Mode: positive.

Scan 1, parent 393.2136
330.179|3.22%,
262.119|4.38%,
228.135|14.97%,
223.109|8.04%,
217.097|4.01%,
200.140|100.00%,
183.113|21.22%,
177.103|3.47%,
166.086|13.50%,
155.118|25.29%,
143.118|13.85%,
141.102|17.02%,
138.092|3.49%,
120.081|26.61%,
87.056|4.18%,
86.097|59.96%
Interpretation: Tentatively Asn-Ile-Phe, CCC(C)C(NC(=O)C(N)CC(N)=O)C(=O)NC(Cc1ccccc1)C(=O)O or a related isomer (C19H28N4O5, [M+H]+). (p = 0.52). It comes off at 4.5 min.
Peak assignments: 262.119: C13H16N3O3+ loss of C6H13NO2; 228.135: C10H18N3O3+ loss of C9H11NO2; 223.109: C11H15N2O3+ loss of C8H14N2O2; 217.097: C12H13N2O2+ loss of C7H16N2O3; 200.140: C9H18N3O2+ loss of C10H11NO3; 183.113: C9H15N2O2+; 166.086: C9H12NO2+; 155.118: C8H15N2O+; 143.118: C7H15N2O+; 141.102: C7H13N2O+; 120.081: C8H10N+; 87.056: C3H7N2O+; 86.097: C5H12N+
Chance of each structure for C19H28N4O5 [M+H]+: Asn-Ile-Phe, CCC(C)C(NC(=O)C(N)CC(N)=O)C(=O)NC(Cc1ccccc1)C(=O)O: 0.10; Asn-Leu-Phe, CC(C)CC(NC(=O)C(N)CC(N)=O)C(=O)NC(Cc1ccccc1)C(=O)O: 0.08; something else: 0.82

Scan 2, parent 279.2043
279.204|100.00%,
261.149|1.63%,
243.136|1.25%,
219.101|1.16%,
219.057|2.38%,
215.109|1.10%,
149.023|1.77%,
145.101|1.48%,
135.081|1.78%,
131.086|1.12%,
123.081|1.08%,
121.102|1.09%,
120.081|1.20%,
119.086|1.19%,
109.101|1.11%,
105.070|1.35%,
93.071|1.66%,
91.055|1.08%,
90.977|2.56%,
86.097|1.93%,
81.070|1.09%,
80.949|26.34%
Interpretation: Composition C14H28N2NaO2+; not identified further. Another ion of the same compound would help confirm this. It comes off at 5.5 min.

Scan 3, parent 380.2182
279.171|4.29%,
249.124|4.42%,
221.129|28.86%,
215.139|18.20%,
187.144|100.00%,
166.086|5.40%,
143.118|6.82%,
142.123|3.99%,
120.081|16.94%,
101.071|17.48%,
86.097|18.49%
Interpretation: Likely formula C19H29N3O5 ([M+H]+, ion C19H30N3O5+). Class: Polypeptides. (p = 0.99). It comes off at 4.6 min.
Peak assignments: 279.171: C15H23N2O3+ loss of C4H7NO2; 249.124: C13H17N2O3+ loss of C6H13NO2; 221.129: C12H17N2O2+ loss of C7H13NO3; 215.139: C10H19N2O3+ loss of C9H11NO2; 187.144: C9H19N2O2+ loss of C10H11NO3; 166.086: C9H12NO2+; 143.118: C7H15N2O+; 120.081: C8H10N+; 101.071: C4H9N2O+; 86.097: C5H12N+
Chance of each structure for C19H29N3O5 [M+H]+: Thr-Phe-Ile, CCC(C)C(NC(=O)C(Cc1ccccc1)NC(=O)C(N)C(C)O)C(=O)O: 0.16; Thr-Phe-Leu, CC(C)CC(NC(=O)C(Cc1ccccc1)NC(=O)C(N)C(C)O)C(=O)O: 0.05; something else: 0.79

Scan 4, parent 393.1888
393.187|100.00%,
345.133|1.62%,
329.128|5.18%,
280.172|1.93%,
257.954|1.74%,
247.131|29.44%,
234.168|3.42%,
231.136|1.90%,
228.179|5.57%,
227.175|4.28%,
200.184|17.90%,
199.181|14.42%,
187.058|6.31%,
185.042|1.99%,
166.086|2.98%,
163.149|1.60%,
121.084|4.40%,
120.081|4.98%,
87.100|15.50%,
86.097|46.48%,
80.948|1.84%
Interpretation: Losses from the precursor: C6H10O4 to 247.131. Low-mass fragments fit 120.081 C8H10N+, 86.097 C5H12N+. Commonly read as 86.097 (leucine or isoleucine immonium), though other structures fit. It comes off at 5.2 min.

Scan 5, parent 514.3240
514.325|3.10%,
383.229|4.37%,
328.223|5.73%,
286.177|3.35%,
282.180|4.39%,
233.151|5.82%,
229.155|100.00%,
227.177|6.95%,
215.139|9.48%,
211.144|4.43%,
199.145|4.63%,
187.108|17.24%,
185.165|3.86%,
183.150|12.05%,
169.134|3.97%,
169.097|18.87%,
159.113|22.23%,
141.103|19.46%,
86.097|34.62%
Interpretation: Ion formula probably C23H48NO11+. A better scan would help confirm this. Much of the strong signal is not assigned to this ion. It comes off at 4.6 min.

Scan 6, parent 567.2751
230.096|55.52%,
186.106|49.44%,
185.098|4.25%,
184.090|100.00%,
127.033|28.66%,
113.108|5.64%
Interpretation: Low-mass fragments fit 113.108 C6H13N2+. Formula candidates: C29H39N6O4S+ 0.09. It comes off at 5.6 min.

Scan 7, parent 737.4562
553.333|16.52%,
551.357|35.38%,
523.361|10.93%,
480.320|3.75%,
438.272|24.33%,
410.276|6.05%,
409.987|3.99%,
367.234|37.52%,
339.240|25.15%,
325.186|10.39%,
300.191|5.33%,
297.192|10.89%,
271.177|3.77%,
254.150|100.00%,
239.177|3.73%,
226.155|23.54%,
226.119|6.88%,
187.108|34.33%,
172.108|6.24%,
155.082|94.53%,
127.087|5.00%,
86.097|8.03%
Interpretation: Low-mass fragments fit 172.108 C7H14N3O2+, 155.082 C7H11N2O2+, 127.087 C6H11N2O+, 86.097 C5H12N+. It comes off at 4.5 min.

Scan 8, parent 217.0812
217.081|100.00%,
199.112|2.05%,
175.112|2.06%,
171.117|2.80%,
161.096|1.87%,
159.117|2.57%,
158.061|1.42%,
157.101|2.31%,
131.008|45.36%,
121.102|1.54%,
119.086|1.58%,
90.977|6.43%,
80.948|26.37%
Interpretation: Low-mass fragments fit 157.101 C12H13+. It comes off at 5.3 min.

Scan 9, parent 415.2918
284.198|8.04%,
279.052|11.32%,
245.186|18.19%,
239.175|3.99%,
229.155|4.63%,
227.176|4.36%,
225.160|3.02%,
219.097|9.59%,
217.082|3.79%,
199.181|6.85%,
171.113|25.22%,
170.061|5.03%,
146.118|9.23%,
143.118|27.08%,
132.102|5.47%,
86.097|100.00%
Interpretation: Likely formula C20H38N4O5 ([M+H]+, ion C20H39N4O5+). (p = 0.88). It comes off at 5.4 min.
Peak assignments: 284.198: C14H26N3O3+ loss of C6H13NO2; 245.186: C12H25N2O3+ loss of C8H14N2O2; 229.155: C11H21N2O3+ loss of C9H18N2O2; 227.176: C12H23N2O2+ loss of C8H16N2O3; 199.181: C11H23N2O+; 171.113: C8H15N2O2+; 170.061: C11H8NO+; 146.118: C7H16NO2+; 143.118: C7H15N2O+; 132.102: C6H14NO2+; 86.097: C5H12N+

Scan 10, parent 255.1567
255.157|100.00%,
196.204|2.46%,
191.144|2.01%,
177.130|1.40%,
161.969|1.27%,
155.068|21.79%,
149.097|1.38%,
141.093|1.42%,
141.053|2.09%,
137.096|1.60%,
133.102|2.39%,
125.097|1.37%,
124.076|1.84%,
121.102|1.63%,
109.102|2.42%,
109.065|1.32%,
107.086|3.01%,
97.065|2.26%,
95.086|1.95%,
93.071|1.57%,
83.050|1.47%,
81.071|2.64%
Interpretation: Ion formula probably C12H24NaO4+. (p = 0.83). It comes off at 5.8 min.
Peak assignments: 255.157: precursor; 155.068: C6H12NaO3+ loss of C6H12O; 149.097: C10H13O+ loss of C2H11NaO3; 141.053: C5H10NaO3+ loss of C7H14O; 137.096: C9H13O+ loss of C3H11NaO3; 133.102: C10H13+ loss of C2H11NaO4; 125.097: C8H13O+ loss of C4H11NaO3; 121.102: C9H13+ loss of C3H11NaO4; 109.102: C8H13+ loss of C4H11NaO4; 109.065: C7H9O+ loss of C5H15NaO3; 107.086: C8H11+ loss of C4H13NaO4; 97.065: C6H9O+ loss of C6H15NaO3; 95.086: C7H11+ loss of C5H13NaO4; 93.071: C7H9+ loss of C5H15NaO4; 83.050: C5H7O+ loss of C7H17NaO3; 81.071: C6H9+ loss of C6H15NaO4

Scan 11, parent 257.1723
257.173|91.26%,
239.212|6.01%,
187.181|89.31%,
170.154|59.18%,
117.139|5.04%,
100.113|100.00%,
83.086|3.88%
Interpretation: Low-mass fragments fit 117.139 C6H17N2+, 100.113 C6H14N+. It comes off at 5.5 min.

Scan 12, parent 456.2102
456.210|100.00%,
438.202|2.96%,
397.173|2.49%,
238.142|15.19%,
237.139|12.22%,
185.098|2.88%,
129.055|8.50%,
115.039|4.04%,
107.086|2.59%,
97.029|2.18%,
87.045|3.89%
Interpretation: Likely formula C22H31N3O6 ([M+Na]+, ion C22H31N3NaO6+). Another ion of the same compound would help confirm this. (p = 0.80). It comes off at 6.1 min.
Peak assignments: 456.210: precursor; 238.142: C11H21NNaO3+; 237.139: C16H17N2+; 129.055: C6H9O3+; 115.039: C5H7O3+; 107.086: C8H11+; 97.029: C5H5O2+; 87.045: C4H7O2+

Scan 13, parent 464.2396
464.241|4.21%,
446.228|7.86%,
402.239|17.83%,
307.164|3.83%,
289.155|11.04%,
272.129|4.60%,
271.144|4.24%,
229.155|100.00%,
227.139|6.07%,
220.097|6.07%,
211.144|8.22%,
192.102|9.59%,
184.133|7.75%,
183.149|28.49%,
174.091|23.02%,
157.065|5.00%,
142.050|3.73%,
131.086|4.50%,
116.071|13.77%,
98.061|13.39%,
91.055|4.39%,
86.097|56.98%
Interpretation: Likely formula C23H33N3O7 ([M+H]+, ion C23H34N3O7+). (p = 0.89). It comes off at 5.8 min.
Peak assignments: 464.241: precursor; 402.239: C22H32N3O4+ loss of CH2O3; 289.155: C16H21N2O3+ loss of C7H13NO4; 272.129: C16H18NO3+ loss of C7H16N2O4; 271.144: C16H19N2O2+ loss of C7H15NO5; 229.155: C11H21N2O3+; 227.139: C11H19N2O3+; 220.097: C12H14NO3+; 211.144: C11H19N2O2+; 192.102: C11H14NO2+; 184.133: C10H18NO2+; 183.149: C10H19N2O+; 174.091: C11H12NO+; 157.065: C11H9O+; 131.086: C10H11+; 116.071: C5H10NO2+; 98.061: C5H8NO+; 91.055: C7H7+; 86.097: C5H12N+

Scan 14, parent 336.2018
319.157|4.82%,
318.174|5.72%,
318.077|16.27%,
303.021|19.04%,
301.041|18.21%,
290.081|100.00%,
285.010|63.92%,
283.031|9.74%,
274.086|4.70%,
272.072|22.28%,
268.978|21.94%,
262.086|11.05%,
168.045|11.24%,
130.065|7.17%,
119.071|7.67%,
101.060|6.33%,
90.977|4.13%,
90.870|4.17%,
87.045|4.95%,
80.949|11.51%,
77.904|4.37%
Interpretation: Ion formula probably C15H30NO7+. Another ion of the same compound would help confirm this. Much of the strong signal is not assigned to this ion. It comes off at 6.2 min.

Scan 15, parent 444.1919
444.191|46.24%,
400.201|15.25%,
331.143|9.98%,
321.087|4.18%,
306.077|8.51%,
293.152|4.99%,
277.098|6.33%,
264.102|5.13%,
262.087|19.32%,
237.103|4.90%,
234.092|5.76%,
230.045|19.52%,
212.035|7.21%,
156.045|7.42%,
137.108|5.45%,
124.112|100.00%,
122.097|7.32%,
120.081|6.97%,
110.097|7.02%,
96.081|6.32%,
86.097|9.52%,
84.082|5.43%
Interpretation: Formula candidates: C26H26N3O4+ 0.66. Top candidate: [M+H]+ of C26H25N3O4. Under C26H26N3O4+: fragment formulas: 321.087 C18H13N2O4+, 306.077 C18H12NO4+, 277.098 C17H13N2O2+, 264.102 C17H14NO2+, 262.087 C17H12NO2+, 237.103 C15H13N2O+, 234.092 C16H12NO+, 230.045 C12H8NO4+, 156.045 C10H6NO+, 137.108 C8H13N2+, 124.112 C8H14N+, 122.097 C8H12N+, 120.081 C8H10N+, 110.097 C7H12N+, 96.081 C6H10N+, 86.097 C5H12N+, 84.082 C5H10N+. It comes off at 4.6 min.

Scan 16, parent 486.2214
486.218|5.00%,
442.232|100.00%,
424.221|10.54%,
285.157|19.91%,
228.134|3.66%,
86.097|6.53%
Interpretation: Likely formula C23H33N3O7 ([M+Na]+, ion C23H33N3NaO7+). Another ion of the same compound would help confirm this. (p = 0.83). It comes off at 5.8 min.
Peak assignments: 486.218: precursor; 442.232: C22H33N3NaO5+ loss of CO2; 424.221: C22H31N3NaO4+ loss of CH2O3; 285.157: C15H22N2NaO2+; 86.097: C5H12N+

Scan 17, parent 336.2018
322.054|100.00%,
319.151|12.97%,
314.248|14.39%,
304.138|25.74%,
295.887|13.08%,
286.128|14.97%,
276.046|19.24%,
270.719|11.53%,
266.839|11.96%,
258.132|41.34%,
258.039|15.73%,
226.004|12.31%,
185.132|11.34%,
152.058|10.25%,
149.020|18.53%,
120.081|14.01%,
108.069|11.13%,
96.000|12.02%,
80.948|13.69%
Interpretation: Ion formula probably C15H30NO7+. Another ion of the same compound would help confirm this. It comes off at 5.8 min.

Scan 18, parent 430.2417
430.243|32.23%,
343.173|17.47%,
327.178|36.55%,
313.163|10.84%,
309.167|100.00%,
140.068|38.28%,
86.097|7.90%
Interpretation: Low-mass fragments fit 86.097 C5H12N+. Formula candidates: C19H37NNaO8+ 0.14. It comes off at 4.5 min.

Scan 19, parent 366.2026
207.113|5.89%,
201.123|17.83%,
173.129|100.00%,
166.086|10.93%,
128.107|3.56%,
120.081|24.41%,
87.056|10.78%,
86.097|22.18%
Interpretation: Tentatively Ser-Leu-Phe, CC(C)CC(NC(=O)C(N)CO)C(=O)NC(Cc1ccccc1)C(=O)O or a related isomer (C18H27N3O5, [M+H]+). (p = 0.53). It comes off at 4.7 min.
Peak assignments: 207.113: C11H15N2O2+ loss of C7H13NO3; 201.123: C9H17N2O3+ loss of C9H11NO2; 173.129: C8H17N2O2+ loss of C10H11NO3; 166.086: C9H12NO2+; 120.081: C8H10N+; 87.056: C3H7N2O+; 86.097: C5H12N+
Chance of each structure for C18H27N3O5 [M+H]+: Ser-Leu-Phe, CC(C)CC(NC(=O)C(N)CO)C(=O)NC(Cc1ccccc1)C(=O)O: 0.26; Ser-Ile-Phe, CCC(C)C(NC(=O)C(N)CO)C(=O)NC(Cc1ccccc1)C(=O)O: 0.07; something else: 0.67

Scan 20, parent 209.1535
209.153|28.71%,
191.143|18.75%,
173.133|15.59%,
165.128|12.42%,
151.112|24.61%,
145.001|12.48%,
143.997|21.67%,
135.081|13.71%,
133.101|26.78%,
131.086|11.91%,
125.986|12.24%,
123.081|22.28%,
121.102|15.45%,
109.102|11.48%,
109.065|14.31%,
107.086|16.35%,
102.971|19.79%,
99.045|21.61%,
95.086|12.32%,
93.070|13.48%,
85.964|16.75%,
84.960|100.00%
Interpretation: Composition C13H21O2+; not identified further. (p = 1.00). It comes off at 6.0 min.
Peak assignments: 209.153: precursor; 191.143: C13H19O+ loss of H2O; 173.133: C13H17+ loss of 2 H2O; 165.128: C11H17O+ loss of C2H4O; 151.112: C10H15O+ loss of C3H6O; 135.081: C9H11O+ loss of C4H10O; 133.101: C10H13+ loss of C3H8O2; 131.086: C10H11+ loss of C3H10O2; 123.081: C8H11O+ loss of C5H10O; 121.102: C9H13+ loss of C4H8O2; 109.102: C8H13+ loss of C5H8O2; 109.065: C7H9O+ loss of C6H12O; 107.086: C8H11+ loss of C5H10O2; 99.045: C5H7O2+ loss of C8H14; 95.086: C7H11+ loss of C6H10O2; 93.070: C7H9+ loss of C6H12O2

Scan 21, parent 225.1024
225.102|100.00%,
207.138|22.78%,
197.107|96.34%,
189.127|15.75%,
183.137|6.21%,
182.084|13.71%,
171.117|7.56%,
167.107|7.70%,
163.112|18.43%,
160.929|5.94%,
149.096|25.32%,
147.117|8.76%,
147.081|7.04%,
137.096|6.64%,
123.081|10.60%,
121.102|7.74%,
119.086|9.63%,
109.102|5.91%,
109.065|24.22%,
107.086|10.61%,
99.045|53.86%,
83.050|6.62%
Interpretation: Ion formula probably C14H13N2O+. It comes off at 5.1 min.

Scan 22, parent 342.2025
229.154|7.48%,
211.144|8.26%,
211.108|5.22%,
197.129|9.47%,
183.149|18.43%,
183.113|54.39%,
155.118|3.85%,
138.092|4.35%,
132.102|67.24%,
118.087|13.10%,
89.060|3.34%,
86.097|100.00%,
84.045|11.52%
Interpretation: Likely formula C16H27N3O5 ([M+H]+, ion C16H28N3O5+). (p = 0.86). It comes off at 4.4 min.
Peak assignments: 229.154: C11H21N2O3+ loss of C5H7NO2; 211.144: C11H19N2O2+ loss of C5H9NO3; 211.108: C10H15N2O3+ loss of C6H13NO2; 197.129: C10H17N2O2+ loss of C6H11NO3; 183.149: C10H19N2O+ loss of C6H9NO4; 183.113: C9H15N2O2+ loss of C7H13NO3; 138.092: C8H12NO+; 132.102: C6H14NO2+; 118.087: C5H12NO2+; 86.097: C5H12N+; 84.045: C4H6NO+

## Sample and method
Source given for the study: environmental samples
MS platform: Q Exactive
Preparation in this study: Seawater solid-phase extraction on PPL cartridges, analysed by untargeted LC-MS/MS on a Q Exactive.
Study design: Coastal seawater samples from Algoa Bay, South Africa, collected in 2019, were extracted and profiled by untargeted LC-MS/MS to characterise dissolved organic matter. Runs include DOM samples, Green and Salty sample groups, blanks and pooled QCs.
Material: coastal sea water DOM
Extract: PPL solid-phase extraction
Data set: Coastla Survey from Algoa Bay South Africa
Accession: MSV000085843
